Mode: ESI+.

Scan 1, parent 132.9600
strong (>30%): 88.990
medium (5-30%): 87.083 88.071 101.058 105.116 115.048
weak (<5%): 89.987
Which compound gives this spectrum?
Reads as inorganic or metal-containing ion. A better scan would help confirm this. (p = 0.78). RT = 1.3 min

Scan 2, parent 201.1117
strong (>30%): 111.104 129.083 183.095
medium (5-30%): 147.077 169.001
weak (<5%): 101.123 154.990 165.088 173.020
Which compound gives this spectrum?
Ion formula probably C10H17O4+. A better scan would help confirm this. Much of the strong signal is not assigned to this ion. RT = 1.3 min

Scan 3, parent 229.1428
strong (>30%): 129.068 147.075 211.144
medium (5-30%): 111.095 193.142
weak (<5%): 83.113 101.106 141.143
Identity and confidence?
Ion formula probably C12H21O4+. A better scan would help confirm this. Much of the strong signal is not assigned to this ion. RT = 1.4 min

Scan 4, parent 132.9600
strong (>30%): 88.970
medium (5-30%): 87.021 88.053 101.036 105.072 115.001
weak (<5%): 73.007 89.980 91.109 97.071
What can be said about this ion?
Reads as inorganic or metal-containing ion. A better scan would help confirm this. (p = 0.78). RT = 1.4 min

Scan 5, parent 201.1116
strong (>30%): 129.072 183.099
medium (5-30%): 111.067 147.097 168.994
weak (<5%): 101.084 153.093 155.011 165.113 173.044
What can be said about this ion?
Ion formula probably C10H17O4+. A better scan would help confirm this. Much of the strong signal is not assigned to this ion. RT = 1.4 min

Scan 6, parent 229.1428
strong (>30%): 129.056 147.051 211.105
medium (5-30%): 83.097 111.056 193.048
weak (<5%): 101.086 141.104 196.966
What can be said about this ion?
Ion formula probably C12H21O4+. A better scan would help confirm this. Much of the strong signal is not assigned to this ion. RT = 1.4 min

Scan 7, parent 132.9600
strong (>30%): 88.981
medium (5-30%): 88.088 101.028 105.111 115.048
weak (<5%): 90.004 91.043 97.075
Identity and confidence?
Reads as inorganic or metal-containing ion. A better scan would help confirm this. (p = 0.78). RT = 1.4 min

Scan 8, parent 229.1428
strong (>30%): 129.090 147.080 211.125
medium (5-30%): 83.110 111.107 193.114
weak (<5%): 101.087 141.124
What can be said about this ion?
Ion formula probably C12H21O4+. A better scan would help confirm this. Much of the strong signal is not assigned to this ion. RT = 1.4 min

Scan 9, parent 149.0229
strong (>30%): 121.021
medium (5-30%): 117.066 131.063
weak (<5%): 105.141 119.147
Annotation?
Ion formula probably C8H5O3+. A better scan would help confirm this. Much of the strong signal is not assigned to this ion. RT = 1.4 min

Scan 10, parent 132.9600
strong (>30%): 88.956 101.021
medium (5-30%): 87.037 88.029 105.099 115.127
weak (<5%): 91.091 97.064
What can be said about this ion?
Reads as inorganic or metal-containing ion. A better scan would help confirm this. (p = 0.78). RT = 1.4 min

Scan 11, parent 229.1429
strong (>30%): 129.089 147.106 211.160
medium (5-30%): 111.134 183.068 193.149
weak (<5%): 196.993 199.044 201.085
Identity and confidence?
Ion formula probably C12H21O4+. A better scan would help confirm this. Much of the strong signal is not assigned to this ion. RT = 1.4 min

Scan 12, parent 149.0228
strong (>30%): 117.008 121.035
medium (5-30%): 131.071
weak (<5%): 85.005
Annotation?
Ion formula probably C8H5O3+. A better scan would help confirm this. Much of the strong signal is not assigned to this ion. RT = 1.4 min

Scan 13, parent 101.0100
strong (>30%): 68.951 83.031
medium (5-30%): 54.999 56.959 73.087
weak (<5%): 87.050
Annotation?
Reads as inorganic or metal-containing ion. (p = 0.80). RT = 1.5 min

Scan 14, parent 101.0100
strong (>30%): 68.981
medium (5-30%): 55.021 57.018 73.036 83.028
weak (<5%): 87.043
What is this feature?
Reads as inorganic or metal-containing ion. A better scan would help confirm this. (p = 0.71). RT = 1.5 min

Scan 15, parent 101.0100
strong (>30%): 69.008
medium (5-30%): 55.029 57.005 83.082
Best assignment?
Reads as inorganic or metal-containing ion. A better scan would help confirm this. (p = 0.78). RT = 1.5 min

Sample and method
Source: Homo sapiens
Mass spectrometer: LTQ Orbitrap Velos (Thermo Scientific)
This injection: material: maternal plasma
Project: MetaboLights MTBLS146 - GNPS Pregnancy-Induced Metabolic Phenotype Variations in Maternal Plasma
